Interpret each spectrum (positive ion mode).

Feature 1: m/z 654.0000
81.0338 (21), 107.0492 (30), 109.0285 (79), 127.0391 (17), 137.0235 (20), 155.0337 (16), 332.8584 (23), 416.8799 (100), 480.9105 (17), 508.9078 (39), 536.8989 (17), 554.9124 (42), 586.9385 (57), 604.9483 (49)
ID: Reads as inorganic or metal-containing ion. Confidence 0.80. tR 8.0 min.

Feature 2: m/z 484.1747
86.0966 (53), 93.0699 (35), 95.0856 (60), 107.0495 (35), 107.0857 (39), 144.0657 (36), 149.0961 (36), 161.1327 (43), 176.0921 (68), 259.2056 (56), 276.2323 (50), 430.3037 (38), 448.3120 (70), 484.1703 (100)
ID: Low-mass fragments fit 161.1327 C12H17+, 149.0961 C10H13O+, 144.0657 C6H10NO3+, 107.0857 C8H11+, 107.0495 C7H7O+, 95.0856 C7H11+, 93.0699 C7H9+, 86.0966 C5H12N+. No formula scored well. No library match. tR 8.1 min.

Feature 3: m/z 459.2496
165.1025 (32, C9H13N2O+), 189.0912 (7, C12H13O2+), 231.1012 (5, C14H15O3+), 243.1493 (3, C15H19N2O+), 258.1362 (3, C15H18N2O2+•), 299.1392 (2, C17H19N2O3+ (C8H16O3 lost)), 366.2070 (8, C23H28NO3+ (C2H7NO3 lost)), 367.2024 (4, C22H27N2O3+ (C3H8O3 lost)), 381.2182 (4, C23H29N2O3+ (C2H6O3 lost)), 395.1973 (9, C23H27N2O4+ (C2H8O2 lost)), 409.2128 (6, C24H29N2O4+ (CH6O2 lost)), 427.2236 (24, C24H31N2O5+ (CH4O lost)), 441.2402 (3, C25H33N2O5+ (H2O lost)), 459.2497 (100, precursor)
ID: Likely formula C25H34N2O6 ([M+H]+, ion C25H35N2O6+). Confidence 0.83. tR 8.1 min.

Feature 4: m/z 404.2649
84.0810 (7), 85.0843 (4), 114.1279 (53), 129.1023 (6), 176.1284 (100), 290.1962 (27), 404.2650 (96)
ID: Low-mass fragments fit 129.1023 C6H13N2O+, 114.1279 C7H16N+, 84.0810 C5H10N+. Ranked ion formulas (unconfirmed): C20H38NO7+ (66% of fragment height). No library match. tR 8.1 min.

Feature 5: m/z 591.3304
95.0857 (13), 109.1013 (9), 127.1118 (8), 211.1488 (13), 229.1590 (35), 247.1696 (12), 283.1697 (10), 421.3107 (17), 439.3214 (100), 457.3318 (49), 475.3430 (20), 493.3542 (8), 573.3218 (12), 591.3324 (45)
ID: Mass differences fit H2O to 573.3218. Low-mass fragments fit 127.1118 C8H15O+, 109.1013 C8H13+, 95.0857 C7H11+. No formula scored well. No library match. tR 8.2 min.

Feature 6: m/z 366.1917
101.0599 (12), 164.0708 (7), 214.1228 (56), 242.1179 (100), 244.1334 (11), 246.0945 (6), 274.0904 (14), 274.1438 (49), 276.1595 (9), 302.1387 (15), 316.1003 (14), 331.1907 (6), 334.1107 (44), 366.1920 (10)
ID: Ion formula probably C19H28NO6+. Much of the strong signal is not assigned to this ion. tR 8.2 min.

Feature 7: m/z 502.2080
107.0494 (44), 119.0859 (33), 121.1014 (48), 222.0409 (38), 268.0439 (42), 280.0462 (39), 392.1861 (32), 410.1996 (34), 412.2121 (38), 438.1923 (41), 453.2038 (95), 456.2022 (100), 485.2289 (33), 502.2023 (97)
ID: Mass differences fit CH2O2 to 456.2022, CH2O2 + H2O to 438.1923. Low-mass fragments fit 121.1014 C9H13+, 119.0859 C9H11+, 107.0494 C7H7O+. Ranked ion formulas (unconfirmed): C21H37NNaO9S+ (95% of fragment height). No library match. tR 8.2 min.

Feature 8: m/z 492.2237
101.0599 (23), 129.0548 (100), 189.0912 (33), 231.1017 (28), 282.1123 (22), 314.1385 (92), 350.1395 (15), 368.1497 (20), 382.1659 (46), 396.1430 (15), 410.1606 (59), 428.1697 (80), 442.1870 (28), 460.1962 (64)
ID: Low-mass fragments fit 129.0548 C6H9O3+, 101.0599 C5H9O2+. No formula scored well. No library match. tR 8.2 min.

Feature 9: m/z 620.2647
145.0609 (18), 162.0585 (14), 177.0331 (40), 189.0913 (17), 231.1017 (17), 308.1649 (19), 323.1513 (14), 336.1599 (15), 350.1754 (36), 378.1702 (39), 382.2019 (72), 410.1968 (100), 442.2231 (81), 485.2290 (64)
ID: Low-mass fragments fit 145.0609 C5H9N2O3+. Ranked ion formulas (unconfirmed): C30H42N3O9S+ (100% of fragment height). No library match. tR 8.2 min.

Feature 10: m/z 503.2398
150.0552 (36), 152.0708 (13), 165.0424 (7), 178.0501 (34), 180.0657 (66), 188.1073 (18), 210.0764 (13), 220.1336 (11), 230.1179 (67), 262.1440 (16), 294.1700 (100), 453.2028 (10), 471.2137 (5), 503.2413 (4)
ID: Low-mass fragments fit 152.0708 C8H10NO2+. Ranked ion formulas (unconfirmed): C26H35N2O8+ (93% of fragment height). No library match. tR 8.2 min.

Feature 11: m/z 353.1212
101.0599 (46, C5H9O2+), 107.0494 (7, C7H7O+), 107.0856 (8, C8H11+), 173.0962 (7, C12H13O+ (C3H9NaO7 lost)), 186.0679 (24, C12H10O2+•), 187.0754 (7, C12H11O2+ (C3H11NaO6 lost)), 213.0552 (12, C13H9O3+ (C2H13NaO5 lost)), 214.0630 (25, C13H10O3+•), 215.1060 (7, C14H15O2+ (CH7NaO6 lost)), 253.0686 (31, C10H14NaO6+ (C5H8O2 lost)), 274.0838 (25), 292.9809 (7), 303.1591 (7), 353.1210 (100, precursor)
ID: Ion formula probably C15H22NaO8+. This scan alone may not settle the call. Confidence 0.73. tR 8.3 min.

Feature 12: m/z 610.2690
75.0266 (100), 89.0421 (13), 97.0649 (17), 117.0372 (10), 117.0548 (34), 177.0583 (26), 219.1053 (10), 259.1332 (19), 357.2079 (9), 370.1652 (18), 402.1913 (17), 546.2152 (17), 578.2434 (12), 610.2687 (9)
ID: Mass differences fit CH4O to 578.2434. Ranked ion formulas (unconfirmed): C30H44NO10S+ (100% of fragment height). Under C30H44NO10S+: fragments: 578.2434 C29H40NO9S+, 546.2152 C28H36NO8S+, 402.1913 C22H28NO6+, 370.1652 C21H24NO5+, 357.2079 C22H29O4+, 259.1332 C16H19O3+, 219.1053 C10H19O3S+, 177.0583 C7H13O3S+, 117.0548 C5H9O3+, 117.0372 C5H9OS+, 97.0649 C6H9O+, 89.0421 C4H9S+, 75.0266 C3H7S+. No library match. tR 8.3 min.

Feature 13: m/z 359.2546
81.0706 (32, C6H9+), 88.1121 (54, C5H14N+), 98.0601 (64, C5H8NO+), 107.0493 (46, C7H7O+), 107.0857 (37, C8H11+), 119.0860 (35, C9H11+), 154.1228 (100, C9H16NO+), 157.1013 (35, C12H13+), 217.1554 (39, C10H21N2O3+ (C8H14O2 lost)), 240.2323 (31, C15H30NO+ (C3H5NO4 lost)), 271.2739 (94, C16H35N2O+ (C2O4 lost)), 287.9818 (87), 298.9982 (43), 342.3475 (45)
ID: Ion formula probably C18H35N2O5+. Confidence 0.56. tR 8.3 min.

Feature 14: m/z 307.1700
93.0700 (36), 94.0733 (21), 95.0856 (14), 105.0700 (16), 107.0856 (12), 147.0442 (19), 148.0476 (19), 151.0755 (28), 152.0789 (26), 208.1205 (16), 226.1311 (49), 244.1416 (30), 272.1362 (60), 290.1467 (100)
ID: Low-mass fragments fit 107.0856 C8H11+, 105.0700 C8H9+, 95.0856 C7H11+, 93.0700 C7H9+. No formula scored well. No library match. tR 8.4 min.

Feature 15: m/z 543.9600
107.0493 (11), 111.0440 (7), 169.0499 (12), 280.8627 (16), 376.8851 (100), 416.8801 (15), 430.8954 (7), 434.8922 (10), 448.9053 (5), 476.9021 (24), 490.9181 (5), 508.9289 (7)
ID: Reads as inorganic or metal-containing ion. Confidence 0.80. tR 8.4 min.

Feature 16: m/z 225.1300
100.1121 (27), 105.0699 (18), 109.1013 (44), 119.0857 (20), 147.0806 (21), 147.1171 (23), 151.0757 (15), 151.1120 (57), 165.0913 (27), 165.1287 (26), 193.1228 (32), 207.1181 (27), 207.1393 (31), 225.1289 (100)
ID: Low-mass fragments fit 151.1120 C10H15O+, 147.1171 C11H15+, 119.0857 C9H11+, 109.1013 C8H13+, 105.0699 C8H9+. No formula scored well. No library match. tR 8.4 min.

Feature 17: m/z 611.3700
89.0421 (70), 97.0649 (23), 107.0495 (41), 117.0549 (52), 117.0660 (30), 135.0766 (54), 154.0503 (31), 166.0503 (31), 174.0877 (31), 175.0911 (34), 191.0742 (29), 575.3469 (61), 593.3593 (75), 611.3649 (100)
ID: Mass differences fit H2O to 593.3593. Low-mass fragments fit 174.0877 C6H12N3O3+, 154.0503 C7H8NO3+, 117.0660 C4H9N2O2+, 117.0549 C5H9O3+, 107.0495 C7H7O+, 97.0649 C6H9O+. No formula scored well. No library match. tR 8.4 min.

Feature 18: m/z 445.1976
115.0392 (17, C5H7O3+), 148.0759 (19, C9H10NO+), 180.1019 (12, C10H14NO2+), 202.0862 (21, C12H12NO2+), 230.0814 (13, C13H12NO3+), 232.0972 (14, C13H14NO3+), 248.0920 (15, C13H14NO4+ (C10H15NO3 lost)), 260.0917 (32, C14H14NO4+ (C9H15NO3 lost)), 262.1075 (17, C14H16NO4+ (C9H13NO3 lost)), 271.1441 (34, C16H19N2O2+ (C7H10O5 lost)), 290.1022 (18, C15H16NO5+ (C8H13NO2 lost)), 292.1178 (76, C15H18NO5+ (C8H11NO2 lost)), 322.1287 (100, C16H20NO6+ (C7H9NO lost)), 413.1700 (21, C22H25N2O6+ (CH4O lost))
ID: Likely formula C23H28N2O7 ([M+H]+, ion C23H29N2O7+). Confidence 0.79. tR 8.4 min.

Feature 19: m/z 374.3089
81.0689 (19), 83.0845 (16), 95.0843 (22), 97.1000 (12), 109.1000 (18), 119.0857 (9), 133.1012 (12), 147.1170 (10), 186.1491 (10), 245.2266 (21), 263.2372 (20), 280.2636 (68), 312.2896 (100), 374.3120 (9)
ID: Low-mass fragments fit 147.1170 C11H15+, 133.1012 C10H13+, 119.0857 C9H11+. No formula scored well. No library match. tR 8.5 min.

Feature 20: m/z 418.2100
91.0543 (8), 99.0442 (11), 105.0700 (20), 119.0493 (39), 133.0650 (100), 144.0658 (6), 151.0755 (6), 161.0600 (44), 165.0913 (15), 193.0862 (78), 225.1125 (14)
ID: Low-mass fragments fit 144.0658 C6H10NO3+, 105.0700 C8H9+, 99.0442 C5H7O2+, 91.0543 C7H7+. No formula scored well. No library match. tR 8.5 min.

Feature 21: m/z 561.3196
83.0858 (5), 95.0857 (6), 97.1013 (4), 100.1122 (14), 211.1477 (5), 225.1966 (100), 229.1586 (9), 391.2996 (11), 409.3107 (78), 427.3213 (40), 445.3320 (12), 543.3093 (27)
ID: Mass differences fit H2O to 543.3093. Low-mass fragments fit 100.1122 C6H14N+, 95.0857 C7H11+. Ranked ion formulas (unconfirmed): C30H45N2O8+ (100% of fragment height). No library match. tR 8.5 min.

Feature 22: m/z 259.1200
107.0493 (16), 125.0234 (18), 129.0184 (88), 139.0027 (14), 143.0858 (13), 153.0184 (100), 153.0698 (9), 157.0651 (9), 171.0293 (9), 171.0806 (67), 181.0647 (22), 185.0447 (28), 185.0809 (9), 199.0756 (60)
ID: Low-mass fragments fit 171.0293 C7H7O5+, 143.0858 C11H11+, 107.0493 C7H7O+. No formula scored well. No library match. tR 8.5 min.

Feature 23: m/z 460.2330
97.0649 (14, C6H9O+), 187.1118 (7, C13H15O+), 227.1071 (11, C15H15O2+), 229.1226 (8, C15H17O2+), 257.1176 (5, C16H17O3+), 259.1329 (38, C16H19O3+), 287.1277 (8, C17H19O4+ (C8H15NO3 lost)), 300.1230 (18, C17H18NO4+ (C8H16O3 lost)), 314.1386 (12, C18H20NO4+ (C7H14O3 lost)), 332.1493 (12, C18H22NO5+ (C7H12O2 lost)), 368.1862 (6, C22H26NO4+ (C3H8O3 lost)), 396.1811 (20, C23H26NO5+ (C2H8O2 lost)), 428.2072 (100, C24H30NO6+ (CH4O lost)), 460.2336 (8, precursor)
ID: Likely formula C25H33NO7 ([M+H]+, ion C25H34NO7+). Confidence 0.86. tR 8.5 min.

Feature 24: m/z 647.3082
245.1287 (61, C14H17N2O2+), 255.1131 (81, C15H15N2O2+), 257.1283 (17, C15H17N2O2+), 285.1235 (26, C16H17N2O3+), 301.1546 (25, C17H21N2O3+), 303.1338 (15, C16H19N2O4+), 311.1391 (34, C18H19N2O3+), 313.1547 (16, C18H21N2O3+), 315.1338 (23, C17H19N2O4+), 315.1704 (56, C18H23N2O3+), 317.1503 (29, C17H21N2O4+), 318.1577 (76, C17H22N2O4+•), 319.1071 (14, C19H15N2O3+), 647.3074 (100, precursor)
ID: Likely formula C35H42N4O8 ([M+H]+, ion C35H43N4O8+). Likely class: Tetrapyrroles and derivatives. Confidence 0.84. tR 8.5 min.

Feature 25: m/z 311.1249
81.0701 (5, C6H9+), 95.0857 (6, C7H11+), 107.0492 (18, C7H7O+), 108.0525 (7), 144.0447 (17), 145.0477 (13, C4H10NaO4+ (C13H10 lost)), 147.0503 (7), 205.0863 (9, C12H13O3+ (C5H7NaO lost)), 209.1000 (6), 229.1278 (12), 237.1105 (5), 251.0894 (8), 293.1961 (19), 311.1250 (100, precursor)
ID: Ion formula probably C17H20NaO4+. Another ion of the same compound would help confirm this. Confidence 0.72. tR 8.5 min.

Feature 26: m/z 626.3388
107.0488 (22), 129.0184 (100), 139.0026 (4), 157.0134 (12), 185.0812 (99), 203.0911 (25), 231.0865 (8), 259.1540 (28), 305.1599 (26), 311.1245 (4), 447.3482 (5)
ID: Low-mass fragments fit 157.0134 C6H5O5+, 129.0184 C5H5O4+. No formula scored well. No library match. tR 8.6 min.

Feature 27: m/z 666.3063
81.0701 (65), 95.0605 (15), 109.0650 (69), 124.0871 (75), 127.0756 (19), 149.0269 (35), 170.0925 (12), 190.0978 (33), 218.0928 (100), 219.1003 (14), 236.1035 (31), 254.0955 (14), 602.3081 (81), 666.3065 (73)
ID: Low-mass fragments fit 170.0925 C7H12N3O2+, 127.0756 C7H11O2+, 124.0871 C6H10N3+, 109.0650 C7H9O+, 95.0605 C5H7N2+, 81.0701 C6H9+. Ranked ion formulas (unconfirmed): C32H48N3O10S+ (100% of fragment height). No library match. tR 8.6 min.

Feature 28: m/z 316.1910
93.0699 (23, C7H9+), 147.0442 (18, C9H7O2+ (C10H19NO lost)), 161.0962 (27, C11H13O+ (C8H13NO2 lost)), 165.1275 (20, C11H17O+ (C8H9NO2 lost)), 197.1537 (33, C12H21O2+ (C7H5NO lost)), 203.1432 (34, C14H19O+ (C5H7NO2 lost)), 221.1539 (100, C14H21O2+ (C5H5NO lost)), 225.1274 (50, C16H17O+ (C3H9NO2 lost)), 225.1490 (19, C13H21O3+ (C6H5N lost)), 231.1382 (28, C15H19O2+ (C4H7NO lost)), 242.2117 (29), 249.1486 (54, C15H21O3+ (C4H5N lost)), 267.1591 (92), 316.1910 (39, precursor)
ID: Ion formula probably C19H26NO3+. Confidence 0.84. tR 8.6 min.

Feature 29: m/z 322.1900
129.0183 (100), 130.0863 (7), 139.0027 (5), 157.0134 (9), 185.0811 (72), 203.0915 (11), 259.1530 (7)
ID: Low-mass fragments fit 130.0863 C6H12NO2+. No formula scored well. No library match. tR 8.7 min.

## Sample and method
Source given for the study: environmental samples
MS platform: Q Exactive
Study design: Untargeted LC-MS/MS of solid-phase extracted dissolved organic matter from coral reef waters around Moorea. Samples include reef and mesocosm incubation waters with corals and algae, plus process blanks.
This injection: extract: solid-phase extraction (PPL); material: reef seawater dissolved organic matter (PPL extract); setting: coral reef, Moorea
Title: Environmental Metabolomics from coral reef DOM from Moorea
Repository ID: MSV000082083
